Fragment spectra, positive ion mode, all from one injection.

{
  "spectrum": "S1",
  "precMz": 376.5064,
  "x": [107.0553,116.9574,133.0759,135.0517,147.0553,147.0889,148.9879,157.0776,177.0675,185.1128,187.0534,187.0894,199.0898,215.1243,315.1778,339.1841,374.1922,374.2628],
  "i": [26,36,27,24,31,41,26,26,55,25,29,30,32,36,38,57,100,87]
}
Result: Small ions: 133.0759 C8H9N2+. Observed at 1.6 min.

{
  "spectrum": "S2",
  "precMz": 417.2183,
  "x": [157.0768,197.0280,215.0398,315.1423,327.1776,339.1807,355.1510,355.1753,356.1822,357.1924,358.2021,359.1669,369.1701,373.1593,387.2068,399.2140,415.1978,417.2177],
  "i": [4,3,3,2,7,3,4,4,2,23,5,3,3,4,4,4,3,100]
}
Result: Neutral losses: CH2O to 387.2068. Observed at 2.1 min.

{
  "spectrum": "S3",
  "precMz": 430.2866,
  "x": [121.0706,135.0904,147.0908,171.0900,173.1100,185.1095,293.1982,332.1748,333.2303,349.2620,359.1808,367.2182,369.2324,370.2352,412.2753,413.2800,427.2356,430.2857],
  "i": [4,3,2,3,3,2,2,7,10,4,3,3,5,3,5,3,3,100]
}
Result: Neutral losses: H2O to 412.2753. Observed at 6.2 min.

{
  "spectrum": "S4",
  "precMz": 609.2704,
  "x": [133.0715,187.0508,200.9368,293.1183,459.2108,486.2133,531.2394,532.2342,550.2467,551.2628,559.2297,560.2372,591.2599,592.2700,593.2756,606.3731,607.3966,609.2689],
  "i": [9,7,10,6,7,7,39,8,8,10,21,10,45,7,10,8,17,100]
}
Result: Best ion formula, uncertain: C34H41O10+. Observed at 7.4 min.

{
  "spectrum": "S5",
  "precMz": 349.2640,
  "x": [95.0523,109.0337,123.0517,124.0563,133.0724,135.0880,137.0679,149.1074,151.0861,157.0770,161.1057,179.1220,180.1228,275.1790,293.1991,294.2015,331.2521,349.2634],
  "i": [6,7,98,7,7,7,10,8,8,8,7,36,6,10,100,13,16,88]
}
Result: Neutral losses: H2O to 331.2521. Small ions: 149.1074 C9H13N2+. Observed at 7.4 min.

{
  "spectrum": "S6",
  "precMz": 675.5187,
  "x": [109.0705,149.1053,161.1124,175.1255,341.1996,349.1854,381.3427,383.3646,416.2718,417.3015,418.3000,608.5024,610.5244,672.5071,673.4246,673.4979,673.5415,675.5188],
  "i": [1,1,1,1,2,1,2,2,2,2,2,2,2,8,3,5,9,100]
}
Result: Unknown. Observed at 10.4 min.

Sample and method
Sample origin: Sarcophyton glaucum
Mass spectrometer: maXis
Sample metadata: method: C18 reverse phase, ESI positive, maXis; latitude and longitude as deposited: 7.31 N, 134.23 E; strain: S. glaucum clade D; setting: Siaies Tunnel; extract: dichloromethane-methanol (1:1); material: soft coral crude extract
Data set: Sarcophyton coral samples from Palau
